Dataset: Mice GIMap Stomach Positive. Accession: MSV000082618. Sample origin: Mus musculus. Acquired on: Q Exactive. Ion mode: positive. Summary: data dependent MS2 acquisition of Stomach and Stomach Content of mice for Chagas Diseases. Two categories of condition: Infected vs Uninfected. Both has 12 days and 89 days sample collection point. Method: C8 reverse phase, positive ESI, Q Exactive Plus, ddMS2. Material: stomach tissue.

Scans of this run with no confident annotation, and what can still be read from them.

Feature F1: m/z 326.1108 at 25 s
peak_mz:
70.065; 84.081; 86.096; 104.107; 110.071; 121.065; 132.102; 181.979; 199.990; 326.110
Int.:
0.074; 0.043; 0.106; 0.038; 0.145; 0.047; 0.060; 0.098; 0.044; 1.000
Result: C12H21KN3O5+; most likely C12H21N3O5 as [M+K]+. No structure assigned. Another ion of the same compound would help confirm this. Confidence 0.78.
Fragment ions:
  70.065: C4H8N+
  84.081: C5H10N+
  86.096: C5H12N+
  104.107: C5H14NO+
  110.071: C5H8N3+
  121.065: C8H9O+
  132.102: C6H14NO2+ (C6H7KN2O3 lost)
  326.110: C12H21KN3O5+ (precursor)

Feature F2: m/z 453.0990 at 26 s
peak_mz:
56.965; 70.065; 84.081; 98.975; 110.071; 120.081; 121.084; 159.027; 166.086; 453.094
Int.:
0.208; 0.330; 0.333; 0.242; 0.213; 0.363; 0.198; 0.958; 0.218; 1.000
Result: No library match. Formula: undetermined. Low-mass fragments fit 166.086 C9H12NO2+, 120.081 C8H10N+, 110.071 C5H8N3+, 84.081 C5H10N+, 70.065 C4H8N+.

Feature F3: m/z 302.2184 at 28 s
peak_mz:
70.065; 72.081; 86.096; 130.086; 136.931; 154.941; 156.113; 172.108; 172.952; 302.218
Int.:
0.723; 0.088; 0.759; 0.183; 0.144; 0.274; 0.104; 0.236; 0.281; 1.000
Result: C13H28N5O3+; most likely C13H27N5O3 as [M+H]+. No structure assigned. Confidence 0.76.
Fragment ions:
  70.065: C4H8N+
  72.081: C4H10N+
  86.096: C5H12N+
  130.086: C6H12NO2+ (C7H16N4O lost)
  156.113: C7H14N3O+ (C6H14N2O2 lost)
  172.108: C7H14N3O2+ (C6H14N2O lost)
  302.218: C13H28N5O3+ (precursor)

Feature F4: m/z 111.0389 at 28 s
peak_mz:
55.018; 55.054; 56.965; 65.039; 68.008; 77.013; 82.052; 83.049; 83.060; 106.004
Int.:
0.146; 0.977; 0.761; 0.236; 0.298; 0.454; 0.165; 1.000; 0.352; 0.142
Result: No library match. Formula: undetermined.

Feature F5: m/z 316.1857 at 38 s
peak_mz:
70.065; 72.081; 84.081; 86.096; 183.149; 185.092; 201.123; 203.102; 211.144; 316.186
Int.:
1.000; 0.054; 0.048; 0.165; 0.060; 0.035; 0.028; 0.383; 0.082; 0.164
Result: Tentatively Leu-Pro-Ser, CC(C)CC(N)C(=O)N1CCCC1C(=O)NC(CO)C(=O)O or a related isomer (C14H25N3O5, [M+H]+). Confidence 0.51.
Possible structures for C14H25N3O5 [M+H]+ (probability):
  Ile-Pro-Ser, CCC(C)C(N)C(=O)N1CCCC1C(=O)NC(CO)C(=O)O: 30%
  Leu-Pro-Ser, CC(C)CC(N)C(=O)N1CCCC1C(=O)NC(CO)C(=O)O: 3%
  not listed: 67%
Fragment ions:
  70.065: C4H8N+
  72.081: C4H10N+
  84.081: C5H10N+
  86.096: C5H12N+
  183.149: C10H19N2O+ (C4H7NO4 lost)
  203.102: C8H15N2O4+ (C6H11NO lost)
  211.144: C11H19N2O2+ (C3H7NO3 lost)
  316.186: C14H26N3O5+ (precursor)

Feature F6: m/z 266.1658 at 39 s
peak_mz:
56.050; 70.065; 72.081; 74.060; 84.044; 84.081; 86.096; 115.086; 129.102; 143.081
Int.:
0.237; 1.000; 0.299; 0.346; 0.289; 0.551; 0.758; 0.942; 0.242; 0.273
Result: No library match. Formula: undetermined. Low-mass fragments fit 129.102 C6H13N2O+, 115.086 C5H11N2O+, 86.096 C5H12N+, 84.081 C5H10N+, 72.081 C4H10N+, 70.065 C4H8N+, 56.050 C3H6N+.

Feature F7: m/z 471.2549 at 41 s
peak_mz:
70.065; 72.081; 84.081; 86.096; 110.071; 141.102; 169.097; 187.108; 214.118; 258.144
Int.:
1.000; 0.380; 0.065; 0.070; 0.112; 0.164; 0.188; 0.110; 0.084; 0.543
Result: C20H35N6O7+; most likely C20H34N6O7 as [M+H]+. No structure assigned. Confidence 0.87.
Fragment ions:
  70.065: C4H8N+
  72.081: C4H10N+
  84.081: C5H10N+
  86.096: C5H12N+
  110.071: C5H8N3+
  141.102: C7H13N2O+
  169.097: C8H13N2O2+
  187.108: C8H15N2O3+
  214.118: C9H16N3O3+
  258.144: C11H20N3O4+

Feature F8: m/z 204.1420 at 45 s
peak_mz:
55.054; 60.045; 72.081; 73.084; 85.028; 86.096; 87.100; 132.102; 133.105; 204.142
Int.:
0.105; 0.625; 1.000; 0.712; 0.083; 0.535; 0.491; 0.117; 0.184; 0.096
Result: C9H19N2O3+; most likely C9H18N2O3 as [M+H]+. No structure assigned. The selected precursor is its M+1 isotope peak. Confidence 0.92.

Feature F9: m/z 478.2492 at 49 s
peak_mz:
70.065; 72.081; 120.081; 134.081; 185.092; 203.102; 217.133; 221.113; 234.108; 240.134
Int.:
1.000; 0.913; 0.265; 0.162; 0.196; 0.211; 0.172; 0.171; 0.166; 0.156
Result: C19H36N5O9+; most likely C19H35N5O9 as [M+H]+. No structure assigned. Confidence 0.84.
Fragment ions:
  70.065: C4H8N+
  72.081: C4H10N+
  120.081: C8H10N+
  134.081: C5H12NO3+
  185.092: C8H13N2O3+
  203.102: C8H15N2O4+
  217.133: C13H17N2O+
  221.113: C8H17N2O5+
  234.108: C8H16N3O5+
  240.134: C11H18N3O3+

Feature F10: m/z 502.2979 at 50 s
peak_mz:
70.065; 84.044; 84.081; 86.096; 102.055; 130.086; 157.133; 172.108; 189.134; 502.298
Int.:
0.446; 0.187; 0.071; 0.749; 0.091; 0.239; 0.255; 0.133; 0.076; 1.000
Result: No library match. Formula: undetermined. Low-mass fragments fit 172.108 C7H14N3O2+, 157.133 C8H17N2O+, 130.086 C6H12NO2+, 102.055 C4H8NO2+, 86.096 C5H12N+, 84.081 C5H10N+, 84.044 C4H6NO+, 70.065 C4H8N+.

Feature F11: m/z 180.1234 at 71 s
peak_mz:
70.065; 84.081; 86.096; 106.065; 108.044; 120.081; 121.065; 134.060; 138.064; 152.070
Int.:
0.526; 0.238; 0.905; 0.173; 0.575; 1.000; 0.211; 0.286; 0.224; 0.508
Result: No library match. Formula: undetermined. Low-mass fragments fit 86.096 C5H12N+.

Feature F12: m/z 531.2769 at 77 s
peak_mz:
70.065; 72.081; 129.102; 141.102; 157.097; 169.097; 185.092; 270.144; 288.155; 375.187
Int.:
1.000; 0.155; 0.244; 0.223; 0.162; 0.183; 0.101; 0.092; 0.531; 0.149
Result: Tentative composition C22H39N6O9+. Another ion of the same compound would help confirm this. Confidence 0.67.
Fragment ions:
  70.065: C4H8N+
  72.081: C4H10N+
  129.102: C6H13N2O+
  141.102: C7H13N2O+
  157.097: C7H13N2O2+
  169.097: C8H13N2O2+
  185.092: C8H13N2O3+
  270.144: C12H20N3O4+
  288.155: C12H22N3O5+
  375.187: C15H27N4O7+ (C7H12N2O2 lost)

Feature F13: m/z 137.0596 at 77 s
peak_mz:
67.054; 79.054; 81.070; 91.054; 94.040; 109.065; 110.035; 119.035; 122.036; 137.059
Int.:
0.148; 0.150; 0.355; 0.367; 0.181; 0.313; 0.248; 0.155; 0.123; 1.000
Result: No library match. Formula: undetermined. Neutral losses: CO to 109.065, CH2O2 to 91.054. Low-mass fragments fit 110.035 C4H4N3O+, 109.065 C7H9O+, 91.054 C7H7+, 81.070 C6H9+, 79.054 C6H7+, 67.054 C5H7+.

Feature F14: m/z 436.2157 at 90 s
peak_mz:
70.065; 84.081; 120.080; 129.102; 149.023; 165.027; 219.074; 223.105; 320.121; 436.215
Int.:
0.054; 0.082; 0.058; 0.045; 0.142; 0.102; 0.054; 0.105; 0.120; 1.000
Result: C18H31N5NaO6+; most likely C18H31N5O6 as [M+Na]+. No structure assigned. Another ion of the same compound would help confirm this. Confidence 0.90.
Fragment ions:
  70.065: C4H8N+
  84.081: C5H10N+
  120.080: C8H10N+
  129.102: C6H13N2O+
  149.023: C8H5O3+
  165.027: C5H6N2NaO3+
  219.074: C9H12N2NaO3+
  223.105: C9H16N2NaO3+
  320.121: C13H19N3NaO5+ (C5H12N2O lost)
  436.215: C18H31N5NaO6+ (precursor)

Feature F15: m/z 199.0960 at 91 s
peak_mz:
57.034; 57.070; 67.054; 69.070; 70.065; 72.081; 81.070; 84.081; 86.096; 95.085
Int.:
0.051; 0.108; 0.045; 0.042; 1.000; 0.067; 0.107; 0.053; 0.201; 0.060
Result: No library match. Formula: undetermined. Low-mass fragments fit 95.085 C7H11+, 81.070 C6H9+, 70.065 C4H8N+, 57.070 C4H9+, 57.034 C3H5O+.

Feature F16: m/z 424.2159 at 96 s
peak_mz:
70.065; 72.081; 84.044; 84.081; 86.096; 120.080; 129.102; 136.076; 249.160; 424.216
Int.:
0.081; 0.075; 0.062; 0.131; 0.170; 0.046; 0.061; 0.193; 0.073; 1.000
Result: C17H31N5NaO6+; most likely C17H31N5O6 as [M+Na]+. No structure assigned. Another ion of the same compound would help confirm this. Confidence 0.89.
Fragment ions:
  70.065: C4H8N+
  72.081: C4H10N+
  84.044: C4H6NO+
  84.081: C5H10N+
  86.096: C5H12N+
  120.080: C8H10N+
  129.102: C6H13N2O+
  136.076: C8H10NO+
  249.160: C14H21N2O2+ (C3H10N3NaO4 lost)
  424.216: C17H31N5NaO6+ (precursor)

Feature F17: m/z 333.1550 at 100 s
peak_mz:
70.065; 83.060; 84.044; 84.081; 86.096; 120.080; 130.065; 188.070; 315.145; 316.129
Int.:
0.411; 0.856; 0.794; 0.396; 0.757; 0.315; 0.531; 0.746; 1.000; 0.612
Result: Tentatively Glutaminyl-tryptophan, NC(=O)CCC(N)C(=O)NC(Cc1c[nH]c2ccccc12)C(=O)O or a related isomer (C16H20N4O4, [M+H]+). Confidence 0.68.
Possible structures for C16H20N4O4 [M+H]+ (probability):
  Glutaminyl-tryptophan, NC(=O)CCC(N)C(=O)NC(Cc1c[nH]c2ccccc12)C(=O)O: 68%
  NC(=O)C(N)CCC(=O)NC(Cc1c[nH]c2ccccc12)C(=O)O: 4%
  not listed: 28%
Fragment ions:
  70.065: C4H8N+
  83.060: C4H7N2+
  84.044: C4H6NO+
  84.081: C5H10N+
  86.096: C5H12N+
  120.080: C8H10N+
  130.065: C9H8N+
  188.070: C11H10NO2+ (C5H11N3O2 lost)
  315.145: C16H19N4O3+ (H2O lost)
  316.129: C16H18N3O4+ (NH3 lost)

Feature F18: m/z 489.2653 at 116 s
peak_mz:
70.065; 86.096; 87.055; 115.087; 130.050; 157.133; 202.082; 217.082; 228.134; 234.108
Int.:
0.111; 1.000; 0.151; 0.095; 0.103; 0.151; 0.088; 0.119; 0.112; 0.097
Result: Tentative composition C20H37N6O8+. Another ion of the same compound would help confirm this. Confidence 0.76.
Fragment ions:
  70.065: C4H8N+
  86.096: C5H12N+
  87.055: C3H7N2O+
  115.087: C5H11N2O+
  130.050: C5H8NO3+
  157.133: C8H17N2O+
  202.082: C7H12N3O4+
  217.082: C8H13N2O5+
  228.134: C10H18N3O3+
  234.108: C8H16N3O5+

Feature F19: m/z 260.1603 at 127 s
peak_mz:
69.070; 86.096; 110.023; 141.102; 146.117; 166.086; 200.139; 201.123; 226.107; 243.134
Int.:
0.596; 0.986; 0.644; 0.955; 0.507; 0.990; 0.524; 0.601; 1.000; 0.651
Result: C11H22N3O4+; most likely C11H21N3O4 as [M+H]+. No structure assigned. Confidence 0.99.
Possible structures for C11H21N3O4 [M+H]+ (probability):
  CCC(C)C(NC(=O)C(N)CC(N)=O)C(=O)OC (in silico): 10%
  not listed: 90%
Fragment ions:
  69.070: C5H9+ (C6H13N3O4 lost)
  86.096: C5H12N+ (C6H10N2O4 lost)
  110.023: C5H4NO2+ (C6H18N2O2 lost)
  141.102: C7H13N2O+ (C4H9NO3 lost)
  146.117: C7H16NO2+ (C4H6N2O2 lost)
  166.086: C9H12NO2+ (C2H10N2O2 lost)
  200.139: C9H18N3O2+ (C2H4O2 lost)
  201.123: C9H17N2O3+ (C2H5NO lost)
  243.134: C11H19N2O4+ (NH3 lost)

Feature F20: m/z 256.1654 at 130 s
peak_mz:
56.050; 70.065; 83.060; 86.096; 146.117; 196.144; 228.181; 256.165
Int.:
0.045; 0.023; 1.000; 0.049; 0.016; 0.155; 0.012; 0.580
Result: Tentative composition C12H22N3O3+. Confidence 0.61.
Possible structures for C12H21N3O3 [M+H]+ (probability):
  COC(=O)C(CC(C)C)NC(=O)C1CCC(N)=N1 (in silico): 10%
  CCC(C)C(NC(=O)C1CCC(N)=N1)C(=O)OC (in silico): 4%
  not listed: 86%
Fragment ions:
  56.050: C3H6N+
  83.060: C4H7N2+ (C8H15NO3 lost)
  86.096: C5H12N+ (C7H10N2O3 lost)
  196.144: C10H18N3O+ (C2H4O2 lost)
  256.165: C12H22N3O3+ (precursor)

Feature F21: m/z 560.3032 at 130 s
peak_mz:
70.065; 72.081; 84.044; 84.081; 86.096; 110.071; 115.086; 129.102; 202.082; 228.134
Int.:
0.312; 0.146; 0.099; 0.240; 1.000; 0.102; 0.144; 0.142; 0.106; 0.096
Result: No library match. Formula: undetermined. Low-mass fragments fit 129.102 C6H13N2O+, 115.086 C5H11N2O+, 110.071 C5H8N3+, 86.096 C5H12N+, 84.081 C5H10N+, 84.044 C4H6NO+, 72.081 C4H10N+, 70.065 C4H8N+.

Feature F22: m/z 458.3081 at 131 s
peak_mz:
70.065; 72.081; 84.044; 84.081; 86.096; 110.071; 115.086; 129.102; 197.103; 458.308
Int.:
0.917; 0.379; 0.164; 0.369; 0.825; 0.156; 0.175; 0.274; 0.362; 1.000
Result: Tentative composition C20H40N7O5+. Confidence 0.72.
Fragment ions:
  70.065: C4H8N+
  72.081: C4H10N+
  84.044: C4H6NO+
  84.081: C5H10N+
  86.096: C5H12N+
  110.071: C5H8N3+
  115.086: C5H11N2O+
  129.102: C6H13N2O+
  197.103: C8H13N4O2+
  458.308: C20H40N7O5+ (precursor)

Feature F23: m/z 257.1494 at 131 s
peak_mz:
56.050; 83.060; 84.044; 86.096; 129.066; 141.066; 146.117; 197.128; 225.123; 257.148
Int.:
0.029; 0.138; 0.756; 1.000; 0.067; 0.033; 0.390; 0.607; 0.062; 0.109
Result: C12H21N2O4+; most likely C12H20N2O4 as [M+H]+. No structure assigned. Likely class: Carboxylic acids and derivatives. Confidence 0.71.
Possible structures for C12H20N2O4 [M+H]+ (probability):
  Pyroglutamylleucine methyl ester, COC(=O)C(CC(C)C)NC(=O)C1CCC(=O)N1: 18%
  not listed: 82%
Fragment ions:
  83.060: C4H7N2+ (C8H14O4 lost)
  84.044: C4H6NO+ (C8H15NO3 lost)
  86.096: C5H12N+ (C7H9NO4 lost)
  129.066: C5H9N2O2+ (C7H12O2 lost)
  146.117: C7H16NO2+ (C5H5NO2 lost)
  197.128: C10H17N2O2+ (C2H4O2 lost)
  225.123: C11H17N2O3+ (CH4O lost)
  257.148: C12H21N2O4+ (precursor)

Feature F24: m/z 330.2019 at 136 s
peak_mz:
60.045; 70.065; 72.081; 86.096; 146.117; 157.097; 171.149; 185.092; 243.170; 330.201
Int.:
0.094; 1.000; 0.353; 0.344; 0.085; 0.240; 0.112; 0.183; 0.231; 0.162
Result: C15H28N3O5+; most likely C15H27N3O5 as [M+H]+. No structure assigned. This scan alone may not settle the call. Confidence 0.89.
Possible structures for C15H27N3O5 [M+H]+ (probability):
  Thr-Ile-Pro, CCC(C)C(NC(=O)C(N)C(C)O)C(=O)N1CCCC1C(=O)O: 15%
  Thr-Pro-Ile, CCC(C)C(NC(=O)C1CCCN1C(=O)C(N)C(C)O)C(=O)O: 3%
  not listed: 82%
Fragment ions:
  60.045: C2H6NO+
  70.065: C4H8N+
  72.081: C4H10N+
  86.096: C5H12N+
  146.117: C7H16NO2+ (C8H12N2O3 lost)
  157.097: C7H13N2O2+ (C8H15NO3 lost)
  171.149: C9H19N2O+ (C6H9NO4 lost)
  185.092: C8H13N2O3+ (C7H15NO2 lost)
  243.170: C12H23N2O3+ (C3H5NO2 lost)
  330.201: C15H28N3O5+ (precursor)

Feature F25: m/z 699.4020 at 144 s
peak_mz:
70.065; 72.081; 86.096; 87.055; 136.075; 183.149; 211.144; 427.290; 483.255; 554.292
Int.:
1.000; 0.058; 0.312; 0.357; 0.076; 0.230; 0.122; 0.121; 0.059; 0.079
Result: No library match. Formula: undetermined. Low-mass fragments fit 136.075 C8H10NO+, 87.055 C3H7N2O+, 86.096 C5H12N+, 72.081 C4H10N+, 70.065 C4H8N+.

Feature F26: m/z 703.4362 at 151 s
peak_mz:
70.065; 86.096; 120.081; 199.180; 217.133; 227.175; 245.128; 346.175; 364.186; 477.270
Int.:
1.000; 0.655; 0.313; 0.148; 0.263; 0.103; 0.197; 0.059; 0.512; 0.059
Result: C36H59N6O8+; most likely C36H58N6O8 as [M+H]+. No structure assigned. Confidence 0.76.
Possible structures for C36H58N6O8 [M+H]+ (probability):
  CCC(C)C(NC(=O)C(N)CC(C)C)C(=O)NC(Cc1ccccc1)C(=O)N1CCCC1C(=O)NC(CC(C)C)C(=O)NC(C(=O)O)C(C)O (in silico): 11%
  not listed: 89%
Fragment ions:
  70.065: C4H8N+
  86.096: C5H12N+
  120.081: C8H10N+
  199.180: C11H23N2O+
  217.133: C13H17N2O+
  227.175: C12H23N2O2+
  245.128: C14H17N2O2+
  346.175: C18H24N3O4+
  364.186: C18H26N3O5+
  477.270: C24H37N4O6+

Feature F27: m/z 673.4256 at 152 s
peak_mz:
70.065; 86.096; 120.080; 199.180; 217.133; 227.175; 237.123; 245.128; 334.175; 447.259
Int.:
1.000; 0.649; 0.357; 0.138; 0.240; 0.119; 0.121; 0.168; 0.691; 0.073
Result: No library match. Formula: undetermined. Low-mass fragments fit 120.080 C8H10N+, 86.096 C5H12N+, 70.065 C4H8N+.

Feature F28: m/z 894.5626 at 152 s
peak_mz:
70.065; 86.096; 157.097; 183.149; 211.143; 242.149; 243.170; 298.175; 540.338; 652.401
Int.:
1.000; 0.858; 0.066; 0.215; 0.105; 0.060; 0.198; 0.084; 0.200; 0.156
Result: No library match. Formula: undetermined. Low-mass fragments fit 157.097 C7H13N2O2+, 86.096 C5H12N+, 70.065 C4H8N+.

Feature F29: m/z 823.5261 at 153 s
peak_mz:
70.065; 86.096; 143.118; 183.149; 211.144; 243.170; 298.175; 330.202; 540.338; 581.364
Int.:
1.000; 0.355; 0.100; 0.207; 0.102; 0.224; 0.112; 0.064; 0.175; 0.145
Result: Tentative composition C38H72N8NaO10+. Another ion of the same compound would help confirm this. Confidence 0.66.
Fragment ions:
  70.065: C4H8N+
  86.096: C5H12N+
  143.118: C7H15N2O+
  183.149: C10H19N2O+
  211.144: C11H19N2O2+
  243.170: C12H23N2O3+

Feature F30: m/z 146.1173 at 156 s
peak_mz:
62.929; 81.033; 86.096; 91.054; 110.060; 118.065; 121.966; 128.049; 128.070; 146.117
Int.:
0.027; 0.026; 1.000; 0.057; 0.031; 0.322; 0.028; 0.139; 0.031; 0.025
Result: Composition C7H16NO2+; not identified further. Likely class: Carboxylic acids and derivatives. This scan alone may not settle the call. Confidence 0.98.
Fragment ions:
  86.096: C5H12N+ (C2H4O2 lost)
  146.117: C7H16NO2+ (precursor)

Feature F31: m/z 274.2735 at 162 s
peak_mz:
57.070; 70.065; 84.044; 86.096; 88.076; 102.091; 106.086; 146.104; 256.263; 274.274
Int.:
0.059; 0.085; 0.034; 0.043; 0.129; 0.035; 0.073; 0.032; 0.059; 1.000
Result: Tentatively Lauryldiethanolamine, CCCCCCCCCCCCN(CCO)CCO or a related isomer (C16H35NO2, [M+H]+). Confidence 0.58.
Possible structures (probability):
  Lauryldiethanolamine, CCCCCCCCCCCCN(CCO)CCO as [M+H]+: 58%
  Palmitic acid, CCCCCCCCCCCCCCCC(=O)O as [M+NH4]+: 28%
  Methyl pentadecanoate, CCCCCCCCCCCCCCC(=O)OC as [M+NH4]+: 4%
  not listed: 10%
Fragment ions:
  57.070: C4H9+
  70.065: C4H8N+
  86.096: C5H12N+ (C11H24O2 lost)
  88.076: C4H10NO+ (C12H26O lost)
  102.091: C5H12NO+ (C11H24O lost)
  106.086: C4H12NO2+ (C12H24 lost)
  256.263: C16H34NO+ (H2O lost)
  274.274: C16H36NO2+ (precursor)

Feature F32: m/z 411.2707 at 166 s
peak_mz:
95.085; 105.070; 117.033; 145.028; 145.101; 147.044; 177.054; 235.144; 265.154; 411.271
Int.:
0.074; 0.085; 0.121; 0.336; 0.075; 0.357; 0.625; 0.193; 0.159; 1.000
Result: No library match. Formula: undetermined. Low-mass fragments fit 145.101 C11H13+, 105.070 C8H9+, 95.085 C7H11+.

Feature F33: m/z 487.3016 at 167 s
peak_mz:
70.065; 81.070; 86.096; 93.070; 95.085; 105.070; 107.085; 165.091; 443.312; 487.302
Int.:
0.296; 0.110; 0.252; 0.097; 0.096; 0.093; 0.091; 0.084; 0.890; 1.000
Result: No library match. Tentative formulas, best first: C25H47N2O3S2+ (score 0.21, explains 100%). Neutral losses: CO2 to 443.312. Low-mass fragments fit 107.085 C8H11+, 105.070 C8H9+, 95.085 C7H11+, 93.070 C7H9+, 86.096 C5H12N+, 81.070 C6H9+, 70.065 C4H8N+.

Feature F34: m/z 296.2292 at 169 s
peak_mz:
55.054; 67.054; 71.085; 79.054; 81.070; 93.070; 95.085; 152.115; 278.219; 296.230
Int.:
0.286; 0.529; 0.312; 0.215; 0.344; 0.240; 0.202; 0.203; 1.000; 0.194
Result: Composition C18H31O3+; not identified further. Likely class: Fatty Acyls. The selected precursor is its M+1 isotope peak. Confidence 0.98.
